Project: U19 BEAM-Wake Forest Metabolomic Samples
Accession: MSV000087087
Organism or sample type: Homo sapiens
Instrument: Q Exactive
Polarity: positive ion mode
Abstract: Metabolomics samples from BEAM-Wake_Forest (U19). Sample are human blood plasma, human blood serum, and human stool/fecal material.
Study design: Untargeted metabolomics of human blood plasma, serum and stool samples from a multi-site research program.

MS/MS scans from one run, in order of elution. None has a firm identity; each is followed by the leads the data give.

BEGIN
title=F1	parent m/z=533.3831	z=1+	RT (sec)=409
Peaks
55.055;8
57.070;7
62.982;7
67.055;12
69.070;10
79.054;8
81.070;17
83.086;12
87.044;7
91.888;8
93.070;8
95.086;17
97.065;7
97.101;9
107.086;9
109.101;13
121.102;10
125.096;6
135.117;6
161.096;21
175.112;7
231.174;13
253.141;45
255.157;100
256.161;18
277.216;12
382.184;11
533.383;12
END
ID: Fragments with one fitting formula: 135.117 C10H15+, 125.096 C8H13O+, 121.102 C9H13+, 109.101 C8H13+, 107.086 C8H11+, 97.101 C7H13+, 97.065 C6H9O+, 95.086 C7H11+, 93.070 C7H9+, 87.044 C4H7O2+, 83.086 C6H11+, 81.070 C6H9+, 79.054 C6H7+, 69.070 C5H9+, 67.055 C5H7+, 57.070 C4H9+, 55.055 C4H7+.

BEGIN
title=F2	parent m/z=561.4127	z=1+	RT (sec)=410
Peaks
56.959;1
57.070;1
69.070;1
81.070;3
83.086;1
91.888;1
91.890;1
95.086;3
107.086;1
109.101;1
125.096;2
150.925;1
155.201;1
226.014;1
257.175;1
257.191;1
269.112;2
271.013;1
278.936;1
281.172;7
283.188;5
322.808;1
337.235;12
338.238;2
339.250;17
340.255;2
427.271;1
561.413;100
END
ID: Ion formula probably C32H58NaO6+. A better scan would help confirm this. (p = 0.74).
Peak formulas, by exact mass: 57.070 C4H9+; 69.070 C5H9+; 81.070 C6H9+; 83.086 C6H11+; 95.086 C7H11+; 107.086 C8H11+; 109.101 C8H13+; 125.096 C8H13O+; 257.175 C14H25O4+; 257.191 C18H25O+; 281.172 C14H26NaO4+; 283.188 C14H28NaO4+; 337.235 C18H34NaO4+; 339.250 C18H36NaO4+; 561.413 C32H58NaO6+ (precursor)

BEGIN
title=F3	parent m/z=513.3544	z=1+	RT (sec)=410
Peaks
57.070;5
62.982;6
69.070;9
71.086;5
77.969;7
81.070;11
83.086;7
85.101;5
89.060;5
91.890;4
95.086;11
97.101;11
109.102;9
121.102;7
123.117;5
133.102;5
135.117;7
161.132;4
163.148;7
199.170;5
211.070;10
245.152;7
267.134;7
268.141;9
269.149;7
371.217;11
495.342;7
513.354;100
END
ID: Ion formula probably C27H49N2O7+. A better scan would help confirm this. (p = 0.78).
Peak formulas, by exact mass: 57.070 C4H9+; 69.070 C5H9+; 71.086 C5H11+; 81.070 C6H9+; 83.086 C6H11+; 85.101 C6H13+; 95.086 C7H11+; 97.101 C7H13+; 109.102 C8H13+; 121.102 C9H13+; 123.117 C9H15+; 133.102 C10H13+; 135.117 C10H15+; 161.132 C12H17+; 163.148 C12H19+; 199.170 C12H23O2+; 267.134 C13H19N2O4+; 268.141 C13H20N2O4+•; 495.342 C27H47N2O6+ (H2O lost); 513.354 C27H49N2O7+ (precursor)

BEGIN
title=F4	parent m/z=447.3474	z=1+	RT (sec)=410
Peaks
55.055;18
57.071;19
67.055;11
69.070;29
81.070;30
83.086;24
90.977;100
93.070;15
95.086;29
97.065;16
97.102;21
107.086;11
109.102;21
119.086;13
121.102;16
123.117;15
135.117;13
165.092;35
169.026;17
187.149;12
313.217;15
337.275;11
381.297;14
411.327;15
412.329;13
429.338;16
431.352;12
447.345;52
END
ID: Ion formula probably C28H47O4+. (p = 0.89).
Peak formulas, by exact mass: 55.055 C4H7+; 57.071 C4H9+; 67.055 C5H7+; 69.070 C5H9+; 81.070 C6H9+; 83.086 C6H11+; 93.070 C7H9+; 95.086 C7H11+; 97.065 C6H9O+; 97.102 C7H13+; 107.086 C8H11+; 109.102 C8H13+; 119.086 C9H11+; 121.102 C9H13+; 123.117 C9H15+; 135.117 C10H15+; 165.092 C10H13O2+; 187.149 C14H19+; 337.275 C21H37O3+ (C7H10O lost); 411.327 C28H43O2+ (2 H2O lost); 429.338 C28H45O3+ (H2O lost); 447.345 C28H47O4+ (precursor)

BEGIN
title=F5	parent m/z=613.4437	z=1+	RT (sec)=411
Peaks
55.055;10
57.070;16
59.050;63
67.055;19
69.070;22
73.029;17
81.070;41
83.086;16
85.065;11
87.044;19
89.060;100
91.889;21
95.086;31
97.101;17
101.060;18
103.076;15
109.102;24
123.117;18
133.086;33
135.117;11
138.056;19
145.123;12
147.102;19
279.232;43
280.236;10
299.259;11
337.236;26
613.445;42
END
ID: Ion formula probably C36H62NaO6+. Another ion of the same compound would help confirm this. (p = 0.78).
Peak formulas, by exact mass: 55.055 C4H7+; 57.070 C4H9+; 59.050 C3H7O+; 67.055 C5H7+; 69.070 C5H9+; 73.029 C3H5O2+; 81.070 C6H9+; 83.086 C6H11+; 85.065 C5H9O+; 87.044 C4H7O2+; 95.086 C7H11+; 97.101 C7H13+; 101.060 C5H9O2+; 103.076 C5H11O2+; 109.102 C8H13+; 123.117 C9H15+; 135.117 C10H15+; 145.123 C8H17O2+; 147.102 C7H15O3+; 279.232 C18H31O2+; 299.259 C18H35O3+; 337.236 C18H34NaO4+; 613.445 C36H62NaO6+ (precursor)

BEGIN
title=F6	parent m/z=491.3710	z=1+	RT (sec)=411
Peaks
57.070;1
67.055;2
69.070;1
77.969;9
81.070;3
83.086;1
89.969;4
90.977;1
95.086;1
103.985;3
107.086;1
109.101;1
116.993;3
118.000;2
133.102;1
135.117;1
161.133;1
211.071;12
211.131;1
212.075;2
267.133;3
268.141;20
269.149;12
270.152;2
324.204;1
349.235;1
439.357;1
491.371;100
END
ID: Fragments with one fitting formula: 133.102 C10H13+, 109.101 C8H13+, 95.086 C7H11+, 83.086 C6H11+, 81.070 C6H9+, 67.055 C5H7+, 57.070 C4H9+.

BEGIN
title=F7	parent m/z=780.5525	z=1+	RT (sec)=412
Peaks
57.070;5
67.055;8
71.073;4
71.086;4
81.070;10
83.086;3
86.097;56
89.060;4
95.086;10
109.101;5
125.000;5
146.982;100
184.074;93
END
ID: Ion formula probably C44H79NO8P+. Likely class: Glycerophospholipids. (p = 0.69).
Peak formulas, by exact mass: 57.070 C4H9+; 67.055 C5H7+; 81.070 C6H9+; 86.097 C5H12N+; 95.086 C7H11+; 109.101 C8H13+; 125.000 C2H6O4P+; 184.074 C5H15NO4P+

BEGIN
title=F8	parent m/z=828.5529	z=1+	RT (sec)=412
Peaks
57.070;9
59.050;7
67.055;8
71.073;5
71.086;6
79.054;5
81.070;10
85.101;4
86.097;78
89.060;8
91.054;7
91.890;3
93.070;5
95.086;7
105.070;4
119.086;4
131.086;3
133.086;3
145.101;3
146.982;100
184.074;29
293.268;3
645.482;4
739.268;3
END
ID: Probably PC 38:6, C46H80NO8P, as [M+Na]+. (p = 0.81).
Peak formulas, by exact mass: 57.070 C4H9+; 59.050 C3H7O+; 67.055 C5H7+; 71.086 C5H11+; 79.054 C6H7+; 81.070 C6H9+; 86.097 C5H12N+; 91.054 C7H7+; 93.070 C7H9+; 95.086 C7H11+; 105.070 C8H9+; 146.982 C2H5NaO4P+

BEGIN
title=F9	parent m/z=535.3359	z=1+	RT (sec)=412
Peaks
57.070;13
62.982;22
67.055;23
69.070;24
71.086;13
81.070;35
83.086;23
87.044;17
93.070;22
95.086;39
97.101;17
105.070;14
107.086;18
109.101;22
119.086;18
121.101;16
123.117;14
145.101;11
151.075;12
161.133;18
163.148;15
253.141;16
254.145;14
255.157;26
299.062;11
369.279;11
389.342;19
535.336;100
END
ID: Ion formula probably C27H48N2NaO7+. Another ion of the same compound would help confirm this. (p = 0.78).
Peak formulas, by exact mass: 57.070 C4H9+; 67.055 C5H7+; 69.070 C5H9+; 71.086 C5H11+; 81.070 C6H9+; 83.086 C6H11+; 87.044 C4H7O2+; 93.070 C7H9+; 95.086 C7H11+; 97.101 C7H13+; 105.070 C8H9+; 107.086 C8H11+; 109.101 C8H13+; 119.086 C9H11+; 121.101 C9H13+; 123.117 C9H15+; 145.101 C11H13+; 151.075 C9H11O2+; 161.133 C12H17+; 163.148 C12H19+; 255.157 C12H24NaO4+; 369.279 C25H37O2+ (C2H11N2NaO5 lost); 389.342 C26H45O2+ (CH3N2NaO5 lost); 535.336 C27H48N2NaO7+ (precursor)

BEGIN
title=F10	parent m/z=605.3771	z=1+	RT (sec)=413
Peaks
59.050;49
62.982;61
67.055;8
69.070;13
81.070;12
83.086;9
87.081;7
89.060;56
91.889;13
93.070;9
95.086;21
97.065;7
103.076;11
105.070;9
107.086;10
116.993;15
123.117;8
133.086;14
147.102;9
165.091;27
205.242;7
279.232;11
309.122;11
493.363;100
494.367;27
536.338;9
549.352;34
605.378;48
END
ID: Fragments with one fitting formula: 165.091 C10H13O2+, 147.102 C7H15O3+, 133.086 C6H13O3+, 123.117 C9H15+, 107.086 C8H11+, 105.070 C8H9+, 103.076 C5H11O2+, 97.065 C6H9O+, 95.086 C7H11+, 93.070 C7H9+, 89.060 C4H9O2+, 87.081 C5H11O+, 83.086 C6H11+, 81.070 C6H9+, 69.070 C5H9+, 67.055 C5H7+, 59.050 C3H7O+. Commonly read as 89.060 (polyethylene glycol unit), though other structures fit.

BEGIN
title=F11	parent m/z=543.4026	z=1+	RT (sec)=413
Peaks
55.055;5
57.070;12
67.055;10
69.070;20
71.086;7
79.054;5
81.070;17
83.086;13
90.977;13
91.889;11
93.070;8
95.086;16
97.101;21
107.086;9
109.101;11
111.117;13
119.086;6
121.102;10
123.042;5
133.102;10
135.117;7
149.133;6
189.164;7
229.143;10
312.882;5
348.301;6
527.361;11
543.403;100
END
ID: Ion formula probably C34H55O5+. A better scan would help confirm this. (p = 0.76).
Peak formulas, by exact mass: 55.055 C4H7+; 57.070 C4H9+; 67.055 C5H7+; 69.070 C5H9+; 71.086 C5H11+; 79.054 C6H7+; 81.070 C6H9+; 83.086 C6H11+; 93.070 C7H9+; 95.086 C7H11+; 97.101 C7H13+; 107.086 C8H11+; 109.101 C8H13+; 111.117 C8H15+; 119.086 C9H11+; 121.102 C9H13+; 133.102 C10H13+; 135.117 C10H15+; 149.133 C11H17+; 189.164 C14H21+; 229.143 C12H21O4+; 543.403 C34H55O5+ (precursor)

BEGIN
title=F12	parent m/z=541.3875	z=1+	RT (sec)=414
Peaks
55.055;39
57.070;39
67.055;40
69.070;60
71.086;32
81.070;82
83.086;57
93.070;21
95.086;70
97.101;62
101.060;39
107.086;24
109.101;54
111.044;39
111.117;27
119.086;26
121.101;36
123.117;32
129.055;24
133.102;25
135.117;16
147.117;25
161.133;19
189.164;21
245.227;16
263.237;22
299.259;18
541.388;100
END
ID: Fragments with one fitting formula: 161.133 C12H17+, 147.117 C11H15+, 135.117 C10H15+, 133.102 C10H13+, 129.055 C6H9O3+, 123.117 C9H15+, 121.101 C9H13+, 119.086 C9H11+, 111.117 C8H15+, 111.044 C6H7O2+, 109.101 C8H13+, 107.086 C8H11+, 101.060 C5H9O2+, 97.101 C7H13+, 95.086 C7H11+, 93.070 C7H9+, 83.086 C6H11+, 81.070 C6H9+, 71.086 C5H11+, 69.070 C5H9+, 67.055 C5H7+, 57.070 C4H9+, 55.055 C4H7+. Ranked ion formulas (unconfirmed): C34H53O5+ (100% of fragment height).

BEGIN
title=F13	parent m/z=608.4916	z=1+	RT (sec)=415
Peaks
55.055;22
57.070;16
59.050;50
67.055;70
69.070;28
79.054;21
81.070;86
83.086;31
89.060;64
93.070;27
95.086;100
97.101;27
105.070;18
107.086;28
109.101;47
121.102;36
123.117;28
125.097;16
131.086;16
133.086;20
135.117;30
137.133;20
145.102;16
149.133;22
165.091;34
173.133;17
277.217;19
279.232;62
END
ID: Fragments with one fitting formula: 173.133 C13H17+, 149.133 C11H17+, 145.102 C11H13+, 135.117 C10H15+, 133.086 C6H13O3+, 131.086 C10H11+, 125.097 C8H13O+, 123.117 C9H15+, 121.102 C9H13+, 109.101 C8H13+, 107.086 C8H11+, 105.070 C8H9+, 97.101 C7H13+, 95.086 C7H11+, 93.070 C7H9+, 89.060 C4H9O2+, 83.086 C6H11+, 81.070 C6H9+, 79.054 C6H7+, 69.070 C5H9+, 67.055 C5H7+, 59.050 C3H7O+, 57.070 C4H9+, 55.055 C4H7+. Commonly read as 133.086 (polyethylene glycol unit), 89.060 (polyethylene glycol unit), though other structures fit.

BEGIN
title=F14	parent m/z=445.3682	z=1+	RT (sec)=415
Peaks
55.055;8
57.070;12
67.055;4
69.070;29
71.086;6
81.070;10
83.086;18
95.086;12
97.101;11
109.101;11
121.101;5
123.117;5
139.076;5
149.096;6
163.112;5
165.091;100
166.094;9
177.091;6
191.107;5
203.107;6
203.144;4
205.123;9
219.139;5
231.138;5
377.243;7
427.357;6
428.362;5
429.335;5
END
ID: Composition C29H49O3+; not identified further. A better scan would help confirm this. (p = 0.95).
Peak formulas, by exact mass: 55.055 C4H7+; 57.070 C4H9+; 67.055 C5H7+; 69.070 C5H9+; 71.086 C5H11+; 81.070 C6H9+; 83.086 C6H11+; 95.086 C7H11+; 97.101 C7H13+; 109.101 C8H13+; 121.101 C9H13+; 123.117 C9H15+; 139.076 C8H11O2+; 149.096 C10H13O+; 163.112 C11H15O+; 165.091 C10H13O2+; 177.091 C11H13O2+; 191.107 C12H15O2+; 203.107 C13H15O2+; 205.123 C13H17O2+; 219.139 C14H19O2+; 231.138 C15H19O2+; 427.357 C29H47O2+ (H2O lost)

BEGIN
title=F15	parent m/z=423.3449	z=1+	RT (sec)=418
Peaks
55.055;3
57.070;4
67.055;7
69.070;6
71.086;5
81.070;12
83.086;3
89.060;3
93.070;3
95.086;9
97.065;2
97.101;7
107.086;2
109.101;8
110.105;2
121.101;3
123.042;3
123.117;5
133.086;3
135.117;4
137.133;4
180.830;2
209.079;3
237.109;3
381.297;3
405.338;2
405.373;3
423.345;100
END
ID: Ion formula probably C24H48NaO4+. (p = 0.70).
Peak formulas, by exact mass: 55.055 C4H7+; 57.070 C4H9+; 67.055 C5H7+; 69.070 C5H9+; 71.086 C5H11+; 81.070 C6H9+; 83.086 C6H11+; 93.070 C7H9+; 95.086 C7H11+; 97.065 C6H9O+; 97.101 C7H13+; 107.086 C8H11+; 109.101 C8H13+; 121.101 C9H13+; 123.042 C5H8NaO2+; 123.117 C9H15+; 135.117 C10H15+; 137.133 C10H17+; 423.345 C24H48NaO4+ (precursor)

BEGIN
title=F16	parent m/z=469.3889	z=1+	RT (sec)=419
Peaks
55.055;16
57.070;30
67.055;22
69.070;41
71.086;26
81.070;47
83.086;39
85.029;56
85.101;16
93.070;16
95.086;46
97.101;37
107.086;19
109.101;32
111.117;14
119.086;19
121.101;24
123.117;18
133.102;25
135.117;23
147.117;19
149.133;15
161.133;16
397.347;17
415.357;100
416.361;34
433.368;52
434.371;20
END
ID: Likely formula C28H52O5 ([M+H]+, ion C28H53O5+). A better scan would help confirm this. (p = 0.72).
Peak formulas, by exact mass: 55.055 C4H7+; 57.070 C4H9+; 67.055 C5H7+; 69.070 C5H9+; 71.086 C5H11+; 81.070 C6H9+; 83.086 C6H11+; 85.029 C4H5O2+; 85.101 C6H13+; 93.070 C7H9+; 95.086 C7H11+; 97.101 C7H13+; 107.086 C8H11+; 109.101 C8H13+; 111.117 C8H15+; 119.086 C9H11+; 121.101 C9H13+; 123.117 C9H15+; 133.102 C10H13+; 135.117 C10H15+; 147.117 C11H15+; 149.133 C11H17+; 161.133 C12H17+; 397.347 C28H45O+ (H8O4 lost); 415.357 C28H47O2+ (3 H2O lost); 433.368 C28H49O3+ (2 H2O lost)

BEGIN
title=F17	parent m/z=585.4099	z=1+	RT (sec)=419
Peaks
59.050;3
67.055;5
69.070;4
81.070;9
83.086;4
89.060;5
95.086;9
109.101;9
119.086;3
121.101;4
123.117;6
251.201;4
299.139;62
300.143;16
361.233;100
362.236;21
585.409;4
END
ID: Ion formula probably C31H57N2O8+. A better scan would help confirm this.

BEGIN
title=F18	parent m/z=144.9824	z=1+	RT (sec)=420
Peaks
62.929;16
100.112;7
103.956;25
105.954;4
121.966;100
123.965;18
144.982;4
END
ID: Likely inorganic or metal-containing ion. (p = 0.80)

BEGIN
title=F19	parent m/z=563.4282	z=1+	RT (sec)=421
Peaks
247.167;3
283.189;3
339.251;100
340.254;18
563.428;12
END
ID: Ion formula probably C32H60NaO6+. (p = 0.59).
Peak formulas, by exact mass: 339.251 C18H36NaO4+; 563.428 C32H60NaO6+ (precursor)
